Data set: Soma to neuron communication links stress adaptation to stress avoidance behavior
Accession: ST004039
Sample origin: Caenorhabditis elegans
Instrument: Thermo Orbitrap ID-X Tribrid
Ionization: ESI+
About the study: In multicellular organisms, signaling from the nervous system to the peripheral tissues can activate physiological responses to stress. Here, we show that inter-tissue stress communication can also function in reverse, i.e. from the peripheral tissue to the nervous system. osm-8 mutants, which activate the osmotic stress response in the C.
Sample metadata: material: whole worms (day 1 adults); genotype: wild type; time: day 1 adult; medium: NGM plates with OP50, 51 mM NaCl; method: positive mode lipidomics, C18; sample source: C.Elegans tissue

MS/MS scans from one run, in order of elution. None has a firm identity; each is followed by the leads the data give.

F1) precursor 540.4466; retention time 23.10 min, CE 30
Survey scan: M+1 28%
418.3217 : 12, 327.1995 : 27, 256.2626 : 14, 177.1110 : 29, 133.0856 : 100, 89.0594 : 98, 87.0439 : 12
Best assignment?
[M+NH4]+ of C28H58O8; a weak lead is CCCCCCCCCCCCCCOCCOCCOCCOCCOCCOCCOCCO or something close to it. Likely class: Organooxygen compounds. Confidence 0.60.
Assigned peaks: 87.0439: C4H7O2+; 256.2626: C16H34NO+
Candidates for C28H58O8 [M+NH4]+, with the chance of each: CCCCCCCCCCCCCCOCCOCCOCCOCCOCCOCCOCCO 0.60; other 0.40

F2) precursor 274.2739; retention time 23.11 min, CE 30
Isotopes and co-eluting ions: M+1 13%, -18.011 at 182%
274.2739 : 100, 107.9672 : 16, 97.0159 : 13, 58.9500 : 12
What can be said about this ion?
Best ion formula, uncertain: C16H36NO2+.

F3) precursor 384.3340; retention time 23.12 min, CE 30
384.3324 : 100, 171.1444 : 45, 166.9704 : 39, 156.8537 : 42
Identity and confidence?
Best ion formula, uncertain: C27H43O+. The selected precursor is its M+1 isotope peak. The spectrum may be mixed.
